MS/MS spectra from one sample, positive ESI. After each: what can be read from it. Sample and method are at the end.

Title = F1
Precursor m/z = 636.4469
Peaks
#1 55.0551(440) "C4H7+"
#2 67.0551(416) "C5H7+"
#3 79.0550(469) "C6H7+"
#4 81.0706(650) "C6H9+"
#5 83.0862(440) "C6H11+"
#6 91.0548(387) "C7H7+"
#7 93.0705(349) "C7H9+"
#8 95.0497(562) "C6H7O+"
#9 95.0860(290) "C7H11+"
#10 105.0703(355) "C8H9+"
#11 107.0860(310) "C8H11+"
#12 119.0858(341) "C9H11+"
#13 149.0961(322) "C10H13O+"
#14 163.1119(449) "C11H15O+"
#15 223.1329(380) "C13H19O3+"
#16 275.2007(1000) "C18H27O2+"
#17 291.1954(765) "C18H27O3+"
#18 293.2112(945) "C18H29O3+"
ID: Ion C36H62NO8+, likely [M+NH4]+ of C36H58O8; structure open. Estimated probability 0.77. Energy setting: 27.5.

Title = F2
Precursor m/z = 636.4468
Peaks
#1 55.0551(228) "C4H7+"
#2 67.0551(259) "C5H7+"
#3 79.0549(307) "C6H7+"
#4 81.0706(553) "C6H9+"
#5 83.0863(140) "C6H11+"
#6 91.0549(233) "C7H7+"
#7 93.0705(249) "C7H9+"
#8 95.0497(185) "C6H7O+"
#9 95.0861(169) "C7H11+"
#10 97.1018(189) "C7H13+"
#11 105.0704(201) "C8H9+"
#12 107.0860(194) "C8H11+"
#13 119.0859(274) "C9H11+"
#14 125.0965(138) "C8H13O+"
#15 145.1012(156) "C11H13+"
#16 273.1849(278) "C18H25O2+"
#17 275.2005(159) "C18H27O2+"
#18 291.1955(1000) "C18H27O3+"
ID: Ion C36H62NO8+, likely [M+NH4]+ of C36H58O8; structure open. Estimated probability 0.77. Energy setting: 27.5.

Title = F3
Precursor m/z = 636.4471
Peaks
#1 55.0551(406) "C4H7+"
#2 67.0551(427) "C5H7+"
#3 79.0549(386) "C6H7+"
#4 81.0706(637) "C6H9+"
#5 83.0862(395) "C6H11+"
#6 91.0548(344) "C7H7+"
#7 93.0705(360) "C7H9+"
#8 95.0497(495) "C6H7O+"
#9 105.0703(346) "C8H9+"
#10 119.0858(339) "C9H11+"
#11 145.1013(295) "C11H13+"
#12 149.0962(291) "C10H13O+"
#13 163.1118(389) "C11H15O+"
#14 223.1330(352) "C13H19O3+"
#15 275.2007(1000) "C18H27O2+"
#16 291.1955(785) "C18H27O3+"
#17 293.2112(955) "C18H29O3+"
#18 309.2062(276) "C18H29O4+"
ID: Ion C36H62NO8+, likely [M+NH4]+ of C36H58O8; structure open. Estimated probability 0.77. Energy setting: 27.5.

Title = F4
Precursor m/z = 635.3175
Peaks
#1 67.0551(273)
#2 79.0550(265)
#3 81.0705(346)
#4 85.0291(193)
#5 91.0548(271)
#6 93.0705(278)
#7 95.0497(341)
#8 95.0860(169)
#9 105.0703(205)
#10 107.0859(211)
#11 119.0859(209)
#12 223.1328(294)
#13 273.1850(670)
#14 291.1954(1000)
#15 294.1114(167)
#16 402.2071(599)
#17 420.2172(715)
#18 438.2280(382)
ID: Small ions: 119.0859 C9H11+, 107.0859 C8H11+, 105.0703 C8H9+, 95.0860 C7H11+, 95.0497 C6H7O+, 93.0705 C7H9+, 91.0548 C7H7+, 85.0291 C4H5O2+, 81.0705 C6H9+, 79.0550 C6H7+. Often a marker: 91.0548 (benzyl or tropylium); isomers are possible. Energy setting: 27.5.

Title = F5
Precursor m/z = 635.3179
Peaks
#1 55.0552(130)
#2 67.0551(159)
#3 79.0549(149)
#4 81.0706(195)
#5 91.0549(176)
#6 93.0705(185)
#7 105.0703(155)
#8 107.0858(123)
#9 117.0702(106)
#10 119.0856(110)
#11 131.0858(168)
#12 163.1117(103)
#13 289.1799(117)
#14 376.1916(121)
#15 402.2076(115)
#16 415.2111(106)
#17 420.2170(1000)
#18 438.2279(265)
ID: Small ions: 163.1117 C11H15O+, 131.0858 C10H11+, 119.0856 C9H11+, 117.0702 C9H9+, 107.0858 C8H11+, 105.0703 C8H9+, 93.0705 C7H9+, 91.0549 C7H7+, 81.0706 C6H9+, 79.0549 C6H7+. Often a marker: 91.0549 (benzyl or tropylium); isomers are possible. Energy setting: 27.5.

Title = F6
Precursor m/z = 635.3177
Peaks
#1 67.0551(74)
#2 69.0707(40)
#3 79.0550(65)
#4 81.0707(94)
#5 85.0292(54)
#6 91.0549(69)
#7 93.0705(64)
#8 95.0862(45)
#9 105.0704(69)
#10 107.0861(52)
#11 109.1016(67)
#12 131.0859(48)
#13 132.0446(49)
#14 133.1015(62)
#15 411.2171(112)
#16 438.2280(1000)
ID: Small ions: 133.1015 C10H13+, 109.1016 C8H13+, 107.0861 C8H11+, 105.0704 C8H9+, 93.0705 C7H9+, 91.0549 C7H7+, 85.0292 C4H5O2+, 79.0550 C6H7+. Candidate ion formulas, none certain: C32H47N2O11+ (83% of fragment height). Energy setting: 27.5.

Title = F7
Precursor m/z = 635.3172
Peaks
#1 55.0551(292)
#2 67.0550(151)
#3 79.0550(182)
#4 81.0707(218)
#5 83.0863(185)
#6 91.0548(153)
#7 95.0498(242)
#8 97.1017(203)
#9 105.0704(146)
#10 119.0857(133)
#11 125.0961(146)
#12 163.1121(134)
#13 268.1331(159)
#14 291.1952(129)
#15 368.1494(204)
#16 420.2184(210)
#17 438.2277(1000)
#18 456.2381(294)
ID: Small ions: 163.1121 C11H15O+, 125.0961 C8H13O+, 119.0857 C9H11+, 105.0704 C8H9+, 97.1017 C7H13+, 95.0498 C6H7O+, 91.0548 C7H7+, 83.0863 C6H11+, 79.0550 C6H7+. Often a marker: 91.0548 (benzyl or tropylium); isomers are possible. Energy setting: 27.5.

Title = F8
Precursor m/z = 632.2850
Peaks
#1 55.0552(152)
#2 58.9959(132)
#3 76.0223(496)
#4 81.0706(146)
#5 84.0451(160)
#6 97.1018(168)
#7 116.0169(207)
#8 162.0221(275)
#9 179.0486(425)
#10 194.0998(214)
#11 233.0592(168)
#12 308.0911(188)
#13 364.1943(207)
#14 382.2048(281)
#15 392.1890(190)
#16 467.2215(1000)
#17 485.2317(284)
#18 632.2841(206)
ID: Small ions: 97.1018 C7H13+, 84.0451 C4H6NO+, 81.0706 C6H9+. Often a marker: 84.0451 (glutamate or glutamine fragment); isomers are possible. Energy setting: 27.5.

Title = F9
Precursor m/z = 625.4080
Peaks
#1 55.0551(19) "C4H7+"
#2 67.0549(40) "C5H7+"
#3 69.0706(17) "C5H9+"
#4 79.0549(22) "C6H7+"
#5 81.0341(17) "C5H5O+"
#6 81.0705(32) "C6H9+"
#7 91.0548(31) "C7H7+"
#8 93.0704(24) "C7H9+"
#9 95.0493(14) "C6H7O+"
#10 95.0861(17) "C7H11+"
#11 105.0703(27) "C8H9+"
#12 107.0859(19) "C8H11+"
#13 109.1018(14) "C8H13+"
#14 119.0857(22) "C9H11+"
#15 273.1857(14) "C18H25O2+"
#16 315.1946(16) "C18H28NaO3+"
#17 333.2048(50) "C18H30NaO4+"
#18 625.4070(1000) "C36H58NaO7+ (precursor)"
ID: Best ion formula, uncertain: C36H58NaO7+. Estimated probability 0.55. Energy setting: 27.5.

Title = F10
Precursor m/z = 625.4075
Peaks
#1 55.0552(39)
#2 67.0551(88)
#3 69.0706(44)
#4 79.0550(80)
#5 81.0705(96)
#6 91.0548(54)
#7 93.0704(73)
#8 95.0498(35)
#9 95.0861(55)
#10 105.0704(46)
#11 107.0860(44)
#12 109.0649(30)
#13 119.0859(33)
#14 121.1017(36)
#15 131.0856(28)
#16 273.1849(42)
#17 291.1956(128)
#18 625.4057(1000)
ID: Small ions: 131.0856 C10H11+, 121.1017 C9H13+, 119.0859 C9H11+, 109.0649 C7H9O+, 107.0860 C8H11+, 105.0704 C8H9+, 95.0861 C7H11+, 95.0498 C6H7O+, 93.0704 C7H9+, 91.0548 C7H7+, 81.0705 C6H9+, 79.0550 C6H7+. Often a marker: 91.0548 (benzyl or tropylium); isomers are possible. Energy setting: 27.5.

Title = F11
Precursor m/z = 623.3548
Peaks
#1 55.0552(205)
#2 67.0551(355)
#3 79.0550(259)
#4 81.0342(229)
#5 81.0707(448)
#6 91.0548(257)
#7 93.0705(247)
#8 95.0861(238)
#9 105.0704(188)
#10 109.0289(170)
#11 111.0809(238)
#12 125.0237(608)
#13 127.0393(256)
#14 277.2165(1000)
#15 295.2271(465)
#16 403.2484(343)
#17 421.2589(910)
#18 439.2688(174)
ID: Small ions: 127.0393 C6H7O3+, 125.0237 C6H5O3+, 111.0809 C7H11O+, 109.0289 C6H5O2+, 105.0704 C8H9+, 95.0861 C7H11+, 93.0705 C7H9+, 91.0548 C7H7+, 81.0342 C5H5O+. Often a marker: 91.0548 (benzyl or tropylium); isomers are possible. Candidate ion formulas, none certain: C32H51N2O10+ (77% of fragment height). Energy setting: 27.5.

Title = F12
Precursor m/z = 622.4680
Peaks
#1 55.0551(184) "C4H7+"
#2 67.0551(284) "C5H7+"
#3 79.0549(241) "C6H7+"
#4 81.0706(325) "C6H9+"
#5 85.1018(258) "C6H13+"
#6 91.0549(271) "C7H7+"
#7 93.0705(265) "C7H9+"
#8 95.0498(196) "C6H7O+"
#9 95.0861(253) "C7H11+"
#10 105.0703(215) "C8H9+"
#11 113.0965(348) "C7H13O+"
#12 149.0961(182) "C10H13O+"
#13 163.1117(255) "C11H15O+"
#14 165.1277(348) "C11H17O+"
#15 275.2007(684) "C18H27O2+"
#16 277.2163(628) "C18H29O2+"
#17 293.2112(378) "C18H29O3+"
#18 295.2270(1000) "C18H31O3+"
ID: Ion C36H64NO7+, likely [M+NH4]+ of C36H60O7; structure open. Estimated probability 0.85. Energy setting: 27.5.

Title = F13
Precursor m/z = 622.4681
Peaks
#1 55.0551(140) "C4H7+"
#2 57.0708(206) "C4H9+"
#3 67.0551(205) "C5H7+"
#4 79.0549(173) "C6H7+"
#5 81.0707(234) "C6H9+"
#6 85.1019(411) "C6H13+"
#7 91.0548(181) "C7H7+"
#8 93.0704(178) "C7H9+"
#9 95.0499(131) "C6H7O+"
#10 95.0861(192) "C7H11+"
#11 107.0492(124) "C7H7O+"
#12 113.0965(488) "C7H13O+"
#13 147.1169(114) "C11H15+"
#14 163.1121(116) "C11H15O+"
#15 165.1277(550) "C11H17O+"
#16 277.2163(702) "C18H29O2+"
#17 293.2113(691) "C18H29O3+"
#18 295.2268(1000) "C18H31O3+"
ID: Ion C36H64NO7+, likely [M+NH4]+ of C36H60O7; structure open. Estimated probability 0.84. Energy setting: 27.5.

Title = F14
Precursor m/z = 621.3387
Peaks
#1 55.0551(80) "C4H7+"
#2 67.0551(99) "C5H7+"
#3 79.0549(76) "C6H7+"
#4 81.0706(96) "C6H9+"
#5 83.0862(94) "C6H11+"
#6 91.0548(113) "C7H7+"
#7 93.0704(99) "C7H9+"
#8 95.0861(74) "C7H11+"
#9 105.0703(126) "C8H9+"
#10 107.0860(76) "C8H11+"
#11 119.0859(110) "C9H11+"
#12 133.1013(122) "C10H13+"
#13 145.1013(99) "C11H13+"
#14 149.0963(107) "C10H13O+"
#15 163.1118(116) "C11H15O+"
#16 257.1903(112) "C18H25O+"
#17 275.2007(1000) "C18H27O2+"
#18 293.2112(274) "C18H29O3+"
ID: Ion C32H49N2O10+, likely [M+NH4]+ of C32H45NO10; structure open. Estimated probability 0.82. Energy setting: 27.5.

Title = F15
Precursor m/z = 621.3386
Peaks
#1 55.0551(209) "C4H7+"
#2 67.0550(274) "C5H7+"
#3 79.0549(231) "C6H7+"
#4 81.0342(191) "C5H5O+"
#5 81.0706(504) "C6H9+"
#6 83.0862(174) "C6H11+"
#7 91.0548(229) "C7H7+"
#8 93.0704(226) "C7H9+"
#9 95.0497(183) "C6H7O+"
#10 95.0861(201) "C7H11+"
#11 105.0703(236) "C8H9+"
#12 109.0651(174) "C7H9O+"
#13 119.0859(209) "C9H11+"
#14 133.1013(171) "C10H13+"
#15 275.2005(1000) "C18H27O2+"
#16 293.2112(390) "C18H29O3+"
#17 419.2426(161) "C24H35O6+"
#18 437.2538(160) "C24H37O7+"
ID: Ion C32H49N2O10+, likely [M+NH4]+ of C32H45NO10; structure open. Estimated probability 0.83. Energy setting: 27.5.

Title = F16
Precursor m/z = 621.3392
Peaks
#1 55.0552(351) "C4H7+"
#2 67.0551(776) "C5H7+"
#3 69.0707(417) "C5H9+"
#4 79.0550(653) "C6H7+"
#5 81.0343(521) "C5H5O+"
#6 81.0706(1000) "C6H9+"
#7 91.0549(607) "C7H7+"
#8 93.0705(549) "C7H9+"
#9 95.0498(347) "C6H7O+"
#10 95.0862(419) "C7H11+"
#11 105.0704(576) "C8H9+"
#12 107.0860(410) "C8H11+"
#13 119.0860(519) "C9H11+"
#14 132.0445(301) "C8H6NO+"
#15 133.1013(343) "C10H13+"
#16 149.0235(436) "C8H5O3+"
#17 193.0501(304) "C10H9O4+"
#18 275.2007(777) "C18H27O2+"
ID: Ion C32H49N2O10+, likely [M+NH4]+ of C32H45NO10; structure open. Estimated probability 0.82. Energy setting: 27.5.

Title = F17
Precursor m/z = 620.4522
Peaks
#1 55.0550(347) "C4H7+"
#2 67.0550(457) "C5H7+"
#3 69.0706(273) "C5H9+"
#4 79.0548(265) "C6H7+"
#5 81.0706(401) "C6H9+"
#6 85.1017(315) "C6H13+"
#7 91.0547(386) "C7H7+"
#8 93.0703(334) "C7H9+"
#9 95.0496(315) "C6H7O+"
#10 95.0860(251) "C7H11+"
#11 113.0963(308) "C7H13O+"
#12 163.1121(277) "C11H15O+"
#13 165.1280(551) "C11H17O+"
#14 275.2003(346) "C18H27O2+"
#15 277.2164(624) "C18H29O2+"
#16 291.1961(448) "C18H27O3+"
#17 293.2118(655) "C18H29O3+"
#18 295.2277(1000) "C18H31O3+"
ID: Ion C36H62NO7+, likely [M+NH4]+ of C36H58O7; structure open. Estimated probability 0.84. Energy setting: 27.5.

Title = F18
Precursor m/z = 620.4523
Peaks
#1 55.0550(296) "C4H7+"
#2 67.0550(250) "C5H7+"
#3 79.0551(358) "C6H7+"
#4 81.0706(746) "C6H9+"
#5 91.0547(321) "C7H7+"
#6 93.0703(340) "C7H9+"
#7 95.0496(317) "C6H7O+"
#8 97.1018(230) "C7H13+"
#9 105.0703(316) "C8H9+"
#10 107.0860(240) "C8H11+"
#11 113.0965(265) "C7H13O+"
#12 119.0857(342) "C9H11+"
#13 165.1278(392) "C11H17O+"
#14 273.1862(530) "C18H25O2+"
#15 277.2172(409) "C18H29O2+"
#16 291.1951(1000) "C18H27O3+"
#17 293.2111(235) "C18H29O3+"
#18 295.2260(391)
ID: Ion C36H62NO7+, likely [M+NH4]+ of C36H58O7; structure open. Estimated probability 0.86. Energy setting: 27.5.

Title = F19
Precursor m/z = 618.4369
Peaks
#1 55.0552(301) "C4H7+"
#2 67.0551(378) "C5H7+"
#3 79.0550(230) "C6H7+"
#4 81.0706(373) "C6H9+"
#5 83.0862(251) "C6H11+"
#6 91.0549(318) "C7H7+"
#7 93.0706(262) "C7H9+"
#8 95.0499(221) "C6H7O+"
#9 105.0704(288) "C8H9+"
#10 107.0861(274) "C8H11+"
#11 109.1016(250) "C8H13+"
#12 119.0860(212) "C9H11+"
#13 133.1015(423) "C10H13+"
#14 145.1013(210) "C11H13+"
#15 149.0962(226) "C10H13O+"
#16 163.1122(276) "C11H15O+"
#17 275.2008(1000) "C18H27O2+"
#18 293.2115(722) "C18H29O3+"
ID: Ion C36H60NO7+, likely [M+NH4]+ of C36H56O7; structure open. Estimated probability 0.81. Energy setting: 27.5.

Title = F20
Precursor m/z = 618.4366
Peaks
#1 55.0552(321) "C4H7+"
#2 67.0551(308) "C5H7+"
#3 79.0550(305) "C6H7+"
#4 81.0706(521) "C6H9+"
#5 83.0863(284) "C6H11+"
#6 91.0548(269) "C7H7+"
#7 93.0706(280) "C7H9+"
#8 95.0499(213) "C6H7O+"
#9 105.0704(286) "C8H9+"
#10 107.0859(219) "C8H11+"
#11 119.0858(368) "C9H11+"
#12 131.0855(203) "C10H11+"
#13 145.1013(266) "C11H13+"
#14 163.1119(289) "C11H15O+"
#15 273.1853(329) "C18H25O2+"
#16 275.2011(692) "C18H27O2+"
#17 291.1957(1000) "C18H27O3+"
#18 293.2115(212) "C18H29O3+"
ID: Ion C36H60NO7+, likely [M+NH4]+ of C36H56O7; structure open. Estimated probability 0.82. Energy setting: 27.5.

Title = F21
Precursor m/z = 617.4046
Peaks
#1 55.0552(288) "C4H7+"
#2 67.0551(299) "C5H7+"
#3 79.0549(342) "C6H7+"
#4 81.0706(787) "C6H9+"
#5 91.0548(252) "C7H7+"
#6 93.0704(287) "C7H9+"
#7 95.0499(214) "C6H7O+"
#8 95.0861(204) "C7H11+"
#9 105.0705(231) "C8H9+"
#10 107.0860(220) "C8H11+"
#11 109.0652(215) "C7H9O+"
#12 119.0857(286) "C9H11+"
#13 123.0807(196) "C8H11O+"
#14 131.0860(207) "C10H11+"
#15 145.1015(193) "C11H13+"
#16 189.1120(194) "C9H17O4+"
#17 273.1846(491) "C18H25O2+"
#18 291.1953(1000) "C18H27O3+"
ID: Best ion formula, uncertain: C36H57O8+. Estimated probability 0.63. Energy setting: 27.5.

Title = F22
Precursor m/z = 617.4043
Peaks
#1 55.0551(216) "C4H7+"
#2 67.0551(212) "C5H7+"
#3 79.0549(241) "C6H7+"
#4 81.0706(431) "C6H9+"
#5 83.0862(122) "C6H11+"
#6 91.0548(174) "C7H7+"
#7 93.0705(189) "C7H9+"
#8 95.0497(231) "C6H7O+"
#9 95.0861(118) "C7H11+"
#10 97.1018(143) "C7H13+"
#11 105.0703(167) "C8H9+"
#12 107.0860(152) "C8H11+"
#13 119.0858(177) "C9H11+"
#14 145.1013(120) "C11H13+"
#15 273.1851(181) "C18H25O2+"
#16 275.2007(238) "C18H27O2+"
#17 291.1955(1000) "C18H27O3+"
#18 599.3939(215) "C36H55O7+ (loss of H2O)"
ID: Best ion formula, uncertain: C36H57O8+. Estimated probability 0.63. Energy setting: 27.5.

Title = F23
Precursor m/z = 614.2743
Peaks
#1 58.9959(118) "C2H3S+"
#2 76.0223(519) "C2H6NS+"
#3 79.0549(201) "C6H7+"
#4 81.0706(445) "C6H9+"
#5 84.0451(112) "C4H6NO+"
#6 109.0653(208) "C7H9O+"
#7 116.0169(166) "C4H6NOS+"
#8 162.0221(247) "C5H8NO3S+"
#9 179.0486(335)
#10 233.0592(291) "C8H13N2O4S+"
#11 261.1853(114) "C17H25O2+"
#12 289.1797(229) "C18H25O3+"
#13 307.1905(137) "C18H27O4+"
#14 308.0909(232) "C10H18N3O6S+"
#15 364.1942(264) "C20H30NO3S+"
#16 449.2108(176) "C23H33N2O5S+"
#17 467.2215(1000) "C23H35N2O6S+"
#18 614.2757(113) "C28H44N3O10S+ (precursor)"
ID: Ion C28H44N3O10S+, likely [M+H]+ of C28H43N3O10S; structure open. Estimated probability 0.75. Energy setting: 27.5.

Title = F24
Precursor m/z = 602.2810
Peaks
#1 105.0703(42) "C8H9+"
#2 107.0496(57) "C7H7O+"
#3 123.0444(45) "C7H7O2+"
#4 131.0492(60) "C9H7O+"
#5 133.0650(50) "C9H9O+"
#6 161.0600(58) "C10H9O2+"
#7 163.0755(121) "C10H11O2+"
#8 167.0704(1000) "C9H11O3+"
#9 181.0858(48) "C10H13O3+"
#10 193.0862(153) "C11H13O3+"
#11 355.1540(121)
#12 387.1804(127)
#13 405.1909(282) "C22H29O7+"
ID: Tentatively COc1cc(CC(CO)C(COC2OC(CO)C(O)C(O)C2O)Cc2cc(OC)c(O)c(OC)c2)cc(OC)c1O or a related isomer (C28H40O13, [M+NH4]+). Class: Lignan glycosides. Estimated probability 0.51. Energy setting: 27.5.
Structure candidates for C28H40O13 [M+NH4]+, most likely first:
- COc1cc(CC(CO)C(COC2OC(CO)C(O)C(O)C2O)Cc2cc(OC)c(O)c(OC)c2)cc(OC)c1O, p=23%
- COCC(Cc1cc(OC)c(O)c(OC)c1)C(COC1OC(CO)C(O)C(O)C1O)Cc1cc(O)c(O)c(OC)c1, p=4%
- COc1cc(CC(CO)C(CO)Cc2cc(OC)c(OC3OC(CO)C(O)C(O)C3O)c(OC)c2)cc(OC)c1O, p=3%
- not listed, p=70%

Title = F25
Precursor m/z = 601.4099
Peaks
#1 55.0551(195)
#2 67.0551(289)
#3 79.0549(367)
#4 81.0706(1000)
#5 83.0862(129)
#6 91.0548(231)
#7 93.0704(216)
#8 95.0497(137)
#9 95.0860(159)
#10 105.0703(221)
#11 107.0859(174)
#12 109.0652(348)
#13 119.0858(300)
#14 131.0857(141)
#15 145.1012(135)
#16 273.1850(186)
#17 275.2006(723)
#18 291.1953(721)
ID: Candidate ion formulas, none certain: C36H57O7+ (90% of fragment height). If right, neutral C36H56O7, [M+H]+. Under C36H57O7+: fragment formulas: 291.1953 C18H27O3+, 275.2006 C18H27O2+, 273.1850 C18H25O2+, 145.1012 C11H13+, 131.0857 C10H11+, 119.0858 C9H11+, 109.0652 C7H9O+, 107.0859 C8H11+, 105.0703 C8H9+, 95.0860 C7H11+, 95.0497 C6H7O+, 93.0704 C7H9+, 91.0548 C7H7+, 83.0862 C6H11+, 81.0706 C6H9+, 79.0549 C6H7+, 67.0551 C5H7+, 55.0551 C4H7+. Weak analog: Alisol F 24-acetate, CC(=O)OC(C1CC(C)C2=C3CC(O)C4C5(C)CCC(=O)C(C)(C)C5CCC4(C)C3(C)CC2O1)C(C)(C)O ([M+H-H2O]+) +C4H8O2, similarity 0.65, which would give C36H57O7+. Energy setting: 27.5.

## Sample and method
Organism listed for the study: Macadamia ternifolia
MS platform: Q Exactive
Study: Reference metabolome of Macadamia ternifolia, several tissues, redundant spectra removed
